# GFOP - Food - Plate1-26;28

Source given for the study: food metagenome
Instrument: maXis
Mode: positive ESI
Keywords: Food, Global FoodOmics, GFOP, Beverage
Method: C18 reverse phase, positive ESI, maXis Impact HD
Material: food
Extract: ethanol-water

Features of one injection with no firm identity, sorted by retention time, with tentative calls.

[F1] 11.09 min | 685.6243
[105.070,9%] = C8H9+
[355.299,7%] = C25H39O+
[384.326,64%] = C26H42NO+
[385.328,16%]
[386.341,100%] = C26H44NO+
[387.346,27%]
[388.348,3%]
[401.353,20%] = C26H45N2O+
[402.359,6%]
[403.366,23%] = C26H47N2O+
[404.371,7%]
[667.612,18%] = C44H79N2O2+
[668.618,9%]
Assignment: Ion formula probably C44H81N2O3+. Estimated probability 0.59.
Ranked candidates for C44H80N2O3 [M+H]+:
  CCCCCCCCCCCCCCCCCC(=O)NCc1cccc(CNC(=O)CCCCCCCCCCC(O)CCCCCC)c1 (0.26)
  not listed (0.74)

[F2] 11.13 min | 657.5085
[319.227,17%] = C20H31O3+
[320.228,5%]
[321.245,2%]
[340.295,2%]
[375.250,5%]
[657.506,100%] = C39H70NaO6+ (precursor)
Assignment: Ion formula probably C39H70NaO6+.

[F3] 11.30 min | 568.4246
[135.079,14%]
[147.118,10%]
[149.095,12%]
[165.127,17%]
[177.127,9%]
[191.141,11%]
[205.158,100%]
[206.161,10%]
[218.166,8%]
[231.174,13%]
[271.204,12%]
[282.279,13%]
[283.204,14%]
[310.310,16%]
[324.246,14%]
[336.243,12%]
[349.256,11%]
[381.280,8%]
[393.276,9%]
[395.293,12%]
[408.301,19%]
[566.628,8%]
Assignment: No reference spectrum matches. No confident formula. Fragments with one fitting formula: 165.127 C11H17O+.

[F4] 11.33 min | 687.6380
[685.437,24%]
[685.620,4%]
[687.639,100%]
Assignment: The ion is C42H84N2NaO3+. This ion alone may not settle the call.

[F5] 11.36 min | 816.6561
[262.250,27%]
[263.249,5%]
[280.262,48%] = C18H34NO+
[298.275,20%] = C18H36NO2+
[299.279,9%]
[316.287,5%]
[356.351,14%] = C22H46NO2+
[601.584,5%]
[618.582,20%] = C40H76NO3+
[619.588,7%]
[636.593,100%] = C40H78NO4+
[637.598,56%]
[638.598,7%]
[654.605,58%] = C40H80NO5+
[655.606,28%]
[656.622,5%]
Assignment: Tentatively the lipid HexCer 40:1;O4 (C46H89NO10, [M+H]+). Estimated probability 0.66.

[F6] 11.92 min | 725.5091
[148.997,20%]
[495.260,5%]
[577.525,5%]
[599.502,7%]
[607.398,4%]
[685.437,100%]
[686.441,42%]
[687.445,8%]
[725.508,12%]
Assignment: Ion formula probably C39H75NaO8P+. Much of the strong signal is not assigned to this ion.
